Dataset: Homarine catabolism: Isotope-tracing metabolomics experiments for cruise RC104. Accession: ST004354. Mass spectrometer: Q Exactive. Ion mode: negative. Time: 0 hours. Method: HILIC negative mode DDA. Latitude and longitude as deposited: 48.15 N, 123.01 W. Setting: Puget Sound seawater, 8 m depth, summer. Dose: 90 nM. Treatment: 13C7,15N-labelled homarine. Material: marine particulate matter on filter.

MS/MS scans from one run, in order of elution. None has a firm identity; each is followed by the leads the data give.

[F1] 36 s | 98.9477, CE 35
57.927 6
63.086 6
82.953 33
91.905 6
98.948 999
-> Likely inorganic or metal-containing ion. Confidence 0.65.

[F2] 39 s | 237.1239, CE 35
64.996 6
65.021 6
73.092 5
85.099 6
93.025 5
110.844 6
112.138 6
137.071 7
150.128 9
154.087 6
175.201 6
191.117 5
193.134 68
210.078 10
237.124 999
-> Ion formula C12H17N2O3-; adduct and structure open. This scan alone may not settle the call.

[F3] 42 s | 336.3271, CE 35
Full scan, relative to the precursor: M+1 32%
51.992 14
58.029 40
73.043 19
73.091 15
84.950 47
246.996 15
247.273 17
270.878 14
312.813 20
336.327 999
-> Tentative composition C22H42NO-. This scan alone may not settle the call.

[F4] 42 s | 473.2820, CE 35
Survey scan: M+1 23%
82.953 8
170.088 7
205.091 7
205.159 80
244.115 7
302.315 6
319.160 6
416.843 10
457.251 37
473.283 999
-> Tentative composition C28H42O4P-. This scan alone may not settle the call.

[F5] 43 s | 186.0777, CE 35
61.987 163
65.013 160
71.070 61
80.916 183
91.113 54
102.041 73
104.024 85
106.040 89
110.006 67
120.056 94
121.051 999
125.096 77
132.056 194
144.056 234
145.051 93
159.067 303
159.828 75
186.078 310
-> Ion formula C9H8N5-; adduct and structure open. This scan alone may not settle the call.

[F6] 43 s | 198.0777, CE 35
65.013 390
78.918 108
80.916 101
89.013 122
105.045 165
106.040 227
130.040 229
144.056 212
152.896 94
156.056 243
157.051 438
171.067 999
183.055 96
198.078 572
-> Ion formula C10H8N5-; adduct and structure open. This scan alone may not settle the call.

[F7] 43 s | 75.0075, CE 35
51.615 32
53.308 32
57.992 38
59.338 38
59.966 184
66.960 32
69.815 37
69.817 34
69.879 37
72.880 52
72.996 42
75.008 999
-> Likely inorganic or metal-containing ion. This scan alone may not settle the call. Confidence 0.78.

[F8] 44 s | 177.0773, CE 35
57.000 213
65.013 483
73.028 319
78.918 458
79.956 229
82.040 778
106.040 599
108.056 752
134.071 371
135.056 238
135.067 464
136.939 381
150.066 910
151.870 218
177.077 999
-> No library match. No formula scored well. Losses from the precursor: HCN to 150.066, C2H2O to 135.067, HNCO to 134.071. Low-mass fragments fit 135.067 C5H11O4-.

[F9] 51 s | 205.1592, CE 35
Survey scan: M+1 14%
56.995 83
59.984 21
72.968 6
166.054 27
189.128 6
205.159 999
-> Tentative composition C14H21O-. Possibly formed in the source.

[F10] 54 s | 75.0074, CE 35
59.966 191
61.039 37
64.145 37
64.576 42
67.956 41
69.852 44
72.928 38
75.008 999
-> Likely inorganic or metal-containing ion. Confidence 0.80.

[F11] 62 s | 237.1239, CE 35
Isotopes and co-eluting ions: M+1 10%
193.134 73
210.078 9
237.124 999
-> Ion formula C12H17N2O3-; adduct and structure open. This scan alone may not settle the call.

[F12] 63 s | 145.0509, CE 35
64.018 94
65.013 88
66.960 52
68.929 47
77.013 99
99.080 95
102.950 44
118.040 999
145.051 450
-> Tentative composition C6H9O4-. This scan alone may not settle the call. Much of the strong signal is not assigned to this ion.

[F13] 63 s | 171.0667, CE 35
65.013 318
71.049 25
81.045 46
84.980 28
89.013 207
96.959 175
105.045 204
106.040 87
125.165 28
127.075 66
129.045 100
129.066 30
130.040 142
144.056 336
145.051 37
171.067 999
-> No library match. No formula scored well. Losses from the precursor: HCN to 144.056. Low-mass fragments fit 145.051 C6H9O4-.

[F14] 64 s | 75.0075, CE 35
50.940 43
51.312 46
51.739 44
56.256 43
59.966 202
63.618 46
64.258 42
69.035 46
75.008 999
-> Likely inorganic or metal-containing ion. This scan alone may not settle the call. Confidence 0.78.

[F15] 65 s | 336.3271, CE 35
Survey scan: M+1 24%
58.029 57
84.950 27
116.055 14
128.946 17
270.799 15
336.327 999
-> Tentative composition C22H42NO-. This scan alone may not settle the call.
